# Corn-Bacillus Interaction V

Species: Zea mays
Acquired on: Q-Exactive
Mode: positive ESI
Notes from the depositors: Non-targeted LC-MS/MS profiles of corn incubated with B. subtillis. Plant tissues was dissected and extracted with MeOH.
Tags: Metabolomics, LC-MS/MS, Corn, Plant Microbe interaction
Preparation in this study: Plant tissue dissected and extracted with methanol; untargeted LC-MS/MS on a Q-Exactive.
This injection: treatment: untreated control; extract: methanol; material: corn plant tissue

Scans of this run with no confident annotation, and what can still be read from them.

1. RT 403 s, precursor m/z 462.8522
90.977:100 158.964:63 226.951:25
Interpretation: Probably not a sample metabolite as such: salt cluster ion, C4H8O10Cl2Na6K+. Estimated probability 0.87.

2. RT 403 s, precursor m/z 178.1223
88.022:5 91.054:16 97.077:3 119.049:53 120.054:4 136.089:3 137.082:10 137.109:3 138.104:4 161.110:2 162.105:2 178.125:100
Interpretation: Losses from the precursor: C3H9N to 119.049. Formula candidates: C11H16NO+, score 0.54. If right, neutral C11H15NO, [M+H]+. If C11H16NO+: fragments: 119.049 C8H7O+, 91.054 C7H7+.

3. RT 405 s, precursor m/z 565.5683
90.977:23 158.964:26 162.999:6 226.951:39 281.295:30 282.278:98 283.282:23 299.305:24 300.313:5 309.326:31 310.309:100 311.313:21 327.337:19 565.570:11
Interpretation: Likely N-[2-(hexadecanoylamino)ethyl]octadecanamide, CCCCCCCCCCCCCCCCCC(=O)NCCNC(=O)CCCCCCCCCCCCCCC or a close isomer (C36H72N2O2, [M+H]+). Estimated probability 0.72.
Annotated peaks: 281.295 C18H37N2+; 282.278 C18H36NO+; 299.305 C18H39N2O+; 309.326 C20H41N2+; 310.309 C20H40NO+; 327.337 C20H43N2O+; 565.570 precursor
Chance of each structure for C36H72N2O2 [M+H]+: N-[2-(hexadecanoylamino)ethyl]octadecanamide, CCCCCCCCCCCCCCCCCC(=O)NCCNC(=O)CCCCCCCCCCCCCCC, p=0.72; none of these, p=0.28

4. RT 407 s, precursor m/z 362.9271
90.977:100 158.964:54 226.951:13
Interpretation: Probably not a sample metabolite as such: salt cluster ion, C5H5O10Na6+. Estimated probability 0.94.

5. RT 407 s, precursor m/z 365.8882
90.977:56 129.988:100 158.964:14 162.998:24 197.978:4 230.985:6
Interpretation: Reads as inorganic or metal-containing ion. Estimated probability 0.80.

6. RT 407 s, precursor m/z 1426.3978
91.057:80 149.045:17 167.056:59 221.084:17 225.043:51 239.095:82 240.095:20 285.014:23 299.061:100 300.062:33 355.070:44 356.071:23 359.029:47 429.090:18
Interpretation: Reads as siloxane background ion. Estimated probability 0.95.

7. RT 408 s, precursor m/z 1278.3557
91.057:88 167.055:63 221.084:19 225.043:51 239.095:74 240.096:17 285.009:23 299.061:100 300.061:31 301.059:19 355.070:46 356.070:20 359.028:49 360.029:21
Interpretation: Reads as siloxane background ion. Estimated probability 0.95.

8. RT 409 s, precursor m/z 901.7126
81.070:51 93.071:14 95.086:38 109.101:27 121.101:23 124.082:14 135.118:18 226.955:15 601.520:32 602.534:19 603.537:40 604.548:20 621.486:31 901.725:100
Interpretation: Unassigned.

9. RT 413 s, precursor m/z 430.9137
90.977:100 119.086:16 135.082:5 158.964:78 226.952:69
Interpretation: Probably not a sample metabolite as such: salt cluster ion, C6H6O12Na7+. Estimated probability 0.84.

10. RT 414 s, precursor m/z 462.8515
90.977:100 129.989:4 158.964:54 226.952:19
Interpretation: Probably not a sample metabolite as such: salt cluster ion, C4H8O10Cl2Na6K+. Estimated probability 0.87.

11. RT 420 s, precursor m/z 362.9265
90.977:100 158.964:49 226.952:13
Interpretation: Probably not a sample metabolite as such: salt cluster ion, C5H5O10Na6+. Estimated probability 0.94.

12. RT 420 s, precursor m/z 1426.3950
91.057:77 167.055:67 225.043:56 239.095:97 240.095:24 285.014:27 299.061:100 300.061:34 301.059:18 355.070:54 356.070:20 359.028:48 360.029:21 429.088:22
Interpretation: Reads as siloxane background ion. Estimated probability 0.95.
